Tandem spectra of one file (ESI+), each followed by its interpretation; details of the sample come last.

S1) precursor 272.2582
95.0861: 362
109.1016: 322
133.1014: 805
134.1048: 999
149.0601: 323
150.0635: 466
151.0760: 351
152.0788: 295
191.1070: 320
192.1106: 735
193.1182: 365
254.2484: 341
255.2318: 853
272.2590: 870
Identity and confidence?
The ion is C16H34NO2+. Elutes at 10.5 min.

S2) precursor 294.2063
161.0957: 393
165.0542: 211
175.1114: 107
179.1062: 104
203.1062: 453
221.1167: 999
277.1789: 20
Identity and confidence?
The ion is C17H28NO3+. A better scan would help confirm this. Elutes at 10.3 min.

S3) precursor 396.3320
83.0861: 38
85.1017: 243 C6H13+
87.0446: 21
89.0602: 999 C4H9O2+
117.0913: 22
133.0860: 536 C6H13O3+
141.1637: 22
151.0965: 44 C6H15O4+
177.1122: 96 C8H17O4+
195.1227: 30
229.2162: 65
239.1488: 195 C10H23O6+
273.2422: 24
379.3054: 271
Which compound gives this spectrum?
Tentatively 2-[2-[2-[2-(2-decoxyethoxy)ethoxy]ethoxy]ethoxy]ethanol, CCCCCCCCCCOCCOCCOCCOCCOCCO or a related isomer (C20H42O6, [M+NH4]+). Likely class: Organooxygen compounds. Confidence 0.52. Elutes at 10.3 min.
Structure candidates for C20H42O6 [M+NH4]+, most likely first: 2-[2-[2-[2-(2-decoxyethoxy)ethoxy]ethoxy]ethoxy]ethanol, CCCCCCCCCCOCCOCCOCCOCCOCCO: 0.52; CCCCC(C)CCCCOCCOCCOCCOCCOCCO: 0.06; CCCCCCC(C)CCOCCOCCOCCOCCOCCO: 0.05; CC(C)CCCCCCCOCCOCCOCCOCCOCCO: 0.04; CCCCCC(C)CCCOCCOCCOCCOCCOCCO: 0.04; other: 0.29

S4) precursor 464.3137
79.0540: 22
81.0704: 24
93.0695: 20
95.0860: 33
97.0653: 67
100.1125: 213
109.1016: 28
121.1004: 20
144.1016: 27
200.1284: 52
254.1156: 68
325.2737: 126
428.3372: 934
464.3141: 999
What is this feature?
Best ion formula, uncertain: C23H47NO6P+. The call may need more than this one scan. Elutes at 10.4 min.

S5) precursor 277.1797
179.1066: 124 C11H15O2+ (C6H10O lost)
219.1379: 21
235.1692: 999 C15H23O2+ (C2H2O lost)
277.1798: 838 precursor
What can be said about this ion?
Likely formula C17H24O3 ([M+H]+, ion C17H25O3+). Confidence 0.74. Elutes at 10.4 min.
Structure candidates for C17H24O3 [M+H]+, most likely first: (3,6-ditert-butyl-2-formylphenyl) acetate, CC(=O)Oc1c(C(C)(C)C)ccc(C(C)(C)C)c1C=O: 0.09; (2,6-ditert-butyl-4-formylphenyl) acetate, CC(=O)Oc1c(C(C)(C)C)cc(C=O)cc1C(C)(C)C: 0.04; CC(=O)OC=C1C=C(C(C)(C)C)C(=O)C(C(C)(C)C)=C1: 0.03; other: 0.84

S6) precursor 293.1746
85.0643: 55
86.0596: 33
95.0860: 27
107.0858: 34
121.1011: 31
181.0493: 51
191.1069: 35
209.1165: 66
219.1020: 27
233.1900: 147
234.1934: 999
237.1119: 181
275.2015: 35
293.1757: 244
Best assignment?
Best ion formula, uncertain: C17H25O4+. Some main peaks are unassigned, so the spectrum may be mixed. Elutes at 10.4 min.

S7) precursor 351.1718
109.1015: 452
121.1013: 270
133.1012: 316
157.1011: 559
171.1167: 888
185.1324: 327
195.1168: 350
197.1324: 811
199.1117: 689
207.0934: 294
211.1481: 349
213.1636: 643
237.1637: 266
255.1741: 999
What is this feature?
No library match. Formula: undetermined. Low-mass fragments fit 133.1012 C10H13+, 121.1013 C9H13+, 109.1015 C8H13+. Elutes at 10.6 min.

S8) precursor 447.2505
81.0705: 157 C6H9+
83.0861: 342 C6H11+
95.0860: 149 C7H11+
97.1017: 312 C7H13+
98.9847: 537 H4O4P+
121.1015: 156 C9H13+
135.1171: 102 C10H15+
136.9999: 999 C3H6O4P+
155.0104: 911 C3H8O5P+
193.0260: 153 C6H10O5P+
211.0365: 111 C6H12O6P+
237.2211: 151 C16H29O+
311.2580: 836
447.2509: 921 precursor
What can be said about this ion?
Best ion formula, uncertain: C22H40O7P+. Likely class: Glycerophospholipids. Confidence 0.78. Elutes at 10.5 min.

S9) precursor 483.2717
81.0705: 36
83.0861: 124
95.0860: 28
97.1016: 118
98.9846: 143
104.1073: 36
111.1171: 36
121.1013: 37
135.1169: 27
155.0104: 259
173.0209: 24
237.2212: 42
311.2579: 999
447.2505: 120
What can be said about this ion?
The ion is C22H44O9P+. Elutes at 10.4 min.

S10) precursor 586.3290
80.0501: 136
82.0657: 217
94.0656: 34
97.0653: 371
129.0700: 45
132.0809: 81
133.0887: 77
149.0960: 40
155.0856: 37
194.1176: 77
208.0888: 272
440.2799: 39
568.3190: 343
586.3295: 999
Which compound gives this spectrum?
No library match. Formula: undetermined. Low-mass fragments fit 155.0856 C12H11+, 132.0809 C9H10N+, 129.0700 C10H9+, 97.0653 C6H9O+, 94.0656 C6H8N+, 82.0657 C5H8N+, 80.0501 C5H6N+. Elutes at 10.6 min.

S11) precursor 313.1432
81.0706: 98 C6H9+
83.0862: 48 C6H11+
85.1019: 50 C6H13+
91.0548: 999 C7H7+
93.0705: 39
95.0860: 105 C7H11+
105.0704: 44 C8H9+
107.0856: 42 C8H11+
109.1016: 58 C8H13+
119.0857: 45 C9H11+
123.1172: 38
133.1012: 59 C10H13+
142.1589: 37
149.0235: 454 C8H5O3+
Annotation?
Likely Benzyl butyl phthalate, CCCCOC(=O)c1ccccc1C(=O)OCc1ccccc1 or a close isomer (C19H20O4, [M+H]+). Likely class: Benzene and substituted derivatives. Confidence 0.87. Elutes at 10.5 min.
Structure candidates for C19H20O4 [M+H]+, most likely first: Benzyl butyl phthalate, CCCCOC(=O)c1ccccc1C(=O)OCc1ccccc1: 0.87; other: 0.13

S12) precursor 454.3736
85.1018: 224 C6H13+
87.0447: 40
89.0603: 999 C4H9O2+
97.1016: 38
99.1175: 36
133.0861: 655 C6H13O3+
155.1798: 26
163.1119: 29
177.1122: 180 C8H17O4+
195.1221: 41
239.1491: 51 C10H23O6+
283.1752: 326 C12H27O7+
323.1865: 50
437.3479: 156 C23H49O7+ (NH3 lost)
Identity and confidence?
Tentatively CCCCCCCCCCCOCCOCCOCCOCCOCCOCCO or a related isomer (C23H48O7, [M+NH4]+). Likely class: Organooxygen compounds. Confidence 0.65. Elutes at 10.5 min.
Structure candidates for C23H48O7 [M+NH4]+, most likely first: CCCCCCCCCCCOCCOCCOCCOCCOCCOCCO: 0.65; other: 0.35

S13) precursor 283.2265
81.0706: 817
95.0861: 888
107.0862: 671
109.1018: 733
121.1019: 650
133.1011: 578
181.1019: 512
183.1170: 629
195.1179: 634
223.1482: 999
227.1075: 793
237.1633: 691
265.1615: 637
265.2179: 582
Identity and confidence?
The ion is C17H31O3+. Elutes at 10.3 min.

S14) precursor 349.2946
81.0704: 92 C6H9+
85.1018: 601 C6H13+
89.0603: 999
95.0860: 92 C7H11+
105.0701: 80 C8H9+
119.0858: 95 C9H11+
121.1013: 75 C9H13+
133.0861: 485
133.1008: 75 C10H13+
137.0179: 106
151.0968: 76 C6H15O4+
177.1124: 81
195.1229: 421 C8H19O5+
349.2973: 85 precursor
Which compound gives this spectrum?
Tentatively 2-[2-[2-(2-undecoxyethoxy)ethoxy]ethoxy]ethanol, CCCCCCCCCCCOCCOCCOCCOCCO or a related isomer (C19H40O5, [M+H]+). Likely class: Organooxygen compounds. Confidence 0.52. Elutes at 10.4 min.
Structure candidates for C19H40O5 [M+H]+, most likely first: 2-[2-[2-(2-undecoxyethoxy)ethoxy]ethoxy]ethanol, CCCCCCCCCCCOCCOCCOCCOCCO: 0.52; 2-[2-[2-[2-(3-methyldecoxy)ethoxy]ethoxy]ethoxy]ethanol, CCCCCCCC(C)CCOCCOCCOCCOCCO: 0.05; other: 0.43

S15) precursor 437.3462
83.0861: 20
85.1018: 166 C6H13+
87.0447: 37
89.0603: 999 C4H9O2+
89.1080: 21
97.1019: 29
107.0709: 23
117.0918: 23
133.0861: 453 C6H13O3+
177.1124: 105 C8H17O4+
195.1227: 21
239.1493: 28
283.1747: 65
Which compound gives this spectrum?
Tentatively CCCCCCCCCCCOCCOCCOCCOCCOCCOCCO or a related isomer (C23H48O7, [M+H]+). Likely class: Organooxygen compounds. Confidence 0.58. Elutes at 10.6 min.
Structure candidates for C23H48O7 [M+H]+, most likely first: CCCCCCCCCCCOCCOCCOCCOCCOCCOCCO: 0.58; other: 0.42

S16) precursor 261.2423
85.1018: 773 C6H13+
89.0603: 999
105.0704: 95
107.0707: 736 C4H11O3+
119.0859: 92
121.1014: 105 C9H13+
133.1012: 138
145.1013: 165
159.1170: 148
163.1121: 182
173.1337: 113
187.1479: 155
215.1430: 138
243.1746: 127
Best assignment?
Tentatively 2-(2-undecoxyethoxy)ethanol, CCCCCCCCCCCOCCOCCO or a related isomer (C15H32O3, [M+H]+). Confidence 0.50. Elutes at 10.5 min.
Structure candidates for C15H32O3 [M+H]+, most likely first: 2-(2-undecoxyethoxy)ethanol, CCCCCCCCCCCOCCOCCO: 0.24; other: 0.76

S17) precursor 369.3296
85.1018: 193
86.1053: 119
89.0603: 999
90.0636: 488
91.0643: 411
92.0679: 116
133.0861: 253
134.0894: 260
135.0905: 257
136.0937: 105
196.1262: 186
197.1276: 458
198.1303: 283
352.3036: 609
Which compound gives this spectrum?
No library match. Formula: undetermined. Precursor loses NH3 to 352.3036. Low-mass fragments fit 133.0861 C6H13O3+, 89.0603 C4H9O2+, 85.1018 C6H13+. Commonly read as 133.0861 (polyethylene glycol unit), 89.0603 (polyethylene glycol unit), though other structures fit. Elutes at 10.6 min.

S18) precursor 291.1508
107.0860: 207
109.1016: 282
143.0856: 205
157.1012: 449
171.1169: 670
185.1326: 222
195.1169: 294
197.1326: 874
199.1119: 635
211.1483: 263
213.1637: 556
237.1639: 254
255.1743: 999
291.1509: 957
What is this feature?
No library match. Formula: undetermined. Precursor loses HCl to 255.1743. Low-mass fragments fit 143.0856 C11H11+, 109.1016 C8H13+, 107.0860 C8H11+. Elutes at 10.6 min.

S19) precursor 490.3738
86.0970: 35
104.1074: 999 C5H14NO+
132.1020: 204 C6H14NO2+
490.3737: 893 precursor
Which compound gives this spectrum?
Likely LDGCC 16:0, CCCCCCCCCCCCCCCC(=O)OCC(O)COC(OCC[N+](C)(C)C)C(=O)[O-] or a close isomer (C26H51NO7, [M+H]+). Confidence 0.84. Elutes at 10.3 min.
Structure candidates for C26H51NO7 [M+H]+, most likely first: LDGCC 16:0, CCCCCCCCCCCCCCCC(=O)OCC(O)COC(OCC[N+](C)(C)C)C(=O)[O-]: 0.84; other: 0.16

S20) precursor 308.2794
83.0861: 22
85.1017: 249 C6H13+
89.0602: 999
107.0706: 55 C4H11O3+
133.0860: 285
151.0964: 595 C6H15O4+
229.2161: 23
291.2527: 182
What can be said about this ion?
Tentatively 2-[2-(2-decoxyethoxy)ethoxy]ethanol, CCCCCCCCCCOCCOCCOCCO or a related isomer (C16H34O4, [M+NH4]+). Likely class: Organooxygen compounds. Confidence 0.56. Elutes at 10.3 min.
Structure candidates for C16H34O4 [M+NH4]+, most likely first: 2-[2-(2-decoxyethoxy)ethoxy]ethanol, CCCCCCCCCCOCCOCCOCCO: 0.56; 2-[2-[2-(8-methylnonoxy)ethoxy]ethoxy]ethanol, CC(C)CCCCCCCOCCOCCOCCO: 0.11; other: 0.33

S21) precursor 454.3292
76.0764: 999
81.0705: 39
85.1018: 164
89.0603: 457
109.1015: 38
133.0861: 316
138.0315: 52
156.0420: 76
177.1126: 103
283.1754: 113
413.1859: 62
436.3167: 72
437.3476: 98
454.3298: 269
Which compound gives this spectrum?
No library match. Tentative formulas, best first: C22H49NO6P+ 0.88. Top candidate: [M+H]+ of C22H48NO6P. Assuming C22H49NO6P+: main product ions: 156.0420 C3H11NO4P+, 138.0315 C3H9NO3P+, 85.1018 C6H13+, 76.0764 C3H10NO+. Elutes at 10.4 min.

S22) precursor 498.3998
85.1018: 184 C6H13+
87.0446: 37
89.0602: 999 C4H9O2+
97.1017: 32
117.0913: 42 C6H13O2+
133.0860: 570 C6H13O3+
177.1122: 134 C8H17O4+
221.1382: 24
239.1488: 25
243.2318: 44 C15H31O2+
283.1750: 26
287.2579: 30
327.2013: 111
481.3735: 87
Identity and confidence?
Tentatively CCCCCCCCCCCOCCOCCOCCOCCOCCOCCOCCO or a related isomer (C25H52O8, [M+NH4]+). Likely class: Organooxygen compounds. Confidence 0.56. Elutes at 10.6 min.
Structure candidates for C25H52O8 [M+NH4]+, most likely first: CCCCCCCCCCCOCCOCCOCCOCCOCCOCCOCCO: 0.56; other: 0.44

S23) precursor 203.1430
119.0857: 40 C9H11+ (C5H8O lost)
133.1013: 15 C10H13+ (C4H6O lost)
142.0779: 9
143.0856: 16 C11H11+ (C3H8O lost)
145.1012: 10
155.0855: 14 C12H11+ (C2H8O lost)
157.1013: 63 C12H13+ (C2H6O lost)
159.1169: 12
161.0961: 56 C11H13O+ (C3H6 lost)
161.1325: 26 C12H17+ (C2H2O lost)
170.1090: 146 C13H14+•
175.1118: 14 C12H15O+ (C2H4 lost)
185.1326: 312 C14H17+ (H2O lost)
203.1431: 999 precursor
Identity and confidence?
Likely formula C14H18O ([M+H]+, ion C14H19O+). Confidence 0.72. Elutes at 10.4 min.

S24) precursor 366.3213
83.0862: 51 C6H11+
85.1018: 549 C6H13+
89.0602: 999
91.0548: 45 C7H7+
97.1017: 58 C7H13+
99.1172: 41 C7H15+
107.0707: 69 C4H11O3+
107.0859: 26
133.0861: 597
151.0965: 91 C6H15O4+
177.1122: 119
195.1228: 774 C8H19O5+
209.1382: 28
349.2950: 597
Annotation?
Tentatively 2-[2-[2-(2-undecoxyethoxy)ethoxy]ethoxy]ethanol, CCCCCCCCCCCOCCOCCOCCOCCO or a related isomer (C19H40O5, [M+NH4]+). Likely class: Organooxygen compounds. Confidence 0.51. Elutes at 10.4 min.
Structure candidates for C19H40O5 [M+NH4]+, most likely first: 2-[2-[2-(2-undecoxyethoxy)ethoxy]ethoxy]ethanol, CCCCCCCCCCCOCCOCCOCCOCCO: 0.27; other: 0.73

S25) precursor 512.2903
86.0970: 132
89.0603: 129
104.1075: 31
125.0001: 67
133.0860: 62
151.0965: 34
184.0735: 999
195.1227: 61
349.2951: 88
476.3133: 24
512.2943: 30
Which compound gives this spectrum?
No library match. Formula: undetermined. Low-mass fragments fit 133.0860 C6H13O3+, 89.0603 C4H9O2+, 86.0970 C5H12N+. Elutes at 10.3 min.

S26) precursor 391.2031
81.0706: 36
83.0863: 26
95.0860: 32
98.9846: 44 H4O4P+
107.0858: 33
119.0859: 26
121.1014: 36
135.1167: 28
149.0234: 408
155.0106: 82
167.0342: 36
251.0468: 999 C12H12O4P+
321.1252: 381 C17H22O4P+ (C5H10 lost)
391.2020: 150 precursor
Annotation?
Likely formula C22H31O4P ([M+H]+, ion C22H32O4P+). Likely class: Organic phosphoric acids and derivatives. Confidence 0.96. Elutes at 10.4 min.
Structure candidates for C22H31O4P [M+H]+, most likely first: bis[4-(2-methylbutan-2-yl)phenyl] hydrogen phosphate, CCC(C)(C)c1ccc(OP(=O)(O)Oc2ccc(C(C)(C)CC)cc2)cc1: 0.11; other: 0.89

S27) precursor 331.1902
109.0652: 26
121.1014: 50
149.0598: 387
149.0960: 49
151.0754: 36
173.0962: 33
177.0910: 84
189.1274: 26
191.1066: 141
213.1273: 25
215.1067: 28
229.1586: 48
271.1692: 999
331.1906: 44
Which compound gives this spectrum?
Likely formula C20H26O4 ([M+H]+, ion C20H27O4+). Elutes at 10.4 min.

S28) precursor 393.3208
81.0705: 23
83.0862: 33
85.1018: 281 C6H13+
89.0603: 999
97.1016: 48 C7H13+
105.0703: 23
133.0861: 521
151.0964: 37
177.1124: 64
195.1233: 37
239.1489: 141 C10H23O6+
357.2061: 29
376.1772: 27
393.3160: 32
What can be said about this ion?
Tentatively 2-[2-[2-[2-(2-undecoxyethoxy)ethoxy]ethoxy]ethoxy]ethanol, CCCCCCCCCCCOCCOCCOCCOCCOCCO or a related isomer (C21H44O6, [M+H]+). Likely class: Organooxygen compounds. Confidence 0.51. Elutes at 10.5 min.
Structure candidates for C21H44O6 [M+H]+, most likely first: 2-[2-[2-[2-(2-undecoxyethoxy)ethoxy]ethoxy]ethoxy]ethanol, CCCCCCCCCCCOCCOCCOCCOCCOCCO: 0.51; CCCCCCCCC(C)COCCOCCOCCOCCOCCO: 0.04; CCCCCCCC(C)CCOCCOCCOCCOCCOCCO: 0.03; CCCCCCC(C)CCCOCCOCCOCCOCCOCCO: 0.03; other: 0.39

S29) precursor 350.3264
85.1018: 137 C6H13+
86.1051: 62
89.0603: 999
90.0636: 267
97.1017: 20
107.0708: 57 C4H11O3+
133.0861: 338
134.0895: 148
151.0967: 69 C6H15O4+
152.1002: 25
177.1124: 44
178.1157: 32
195.1228: 166
196.1264: 130
Best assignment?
Likely formula C19H40O4 ([M+NH4]+, ion C19H44NO4+). Likely class: Organooxygen compounds. Confidence 0.85. Elutes at 10.7 min.
Structure candidates for C19H40O4 [M+NH4]+, most likely first: 2-[2-(2-tridecoxyethoxy)ethoxy]ethanol, CCCCCCCCCCCCCOCCOCCOCCO: 0.45; other: 0.55

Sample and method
Source given for the study: environmental samples
Mass spectrometer: Q Exactive
Preparation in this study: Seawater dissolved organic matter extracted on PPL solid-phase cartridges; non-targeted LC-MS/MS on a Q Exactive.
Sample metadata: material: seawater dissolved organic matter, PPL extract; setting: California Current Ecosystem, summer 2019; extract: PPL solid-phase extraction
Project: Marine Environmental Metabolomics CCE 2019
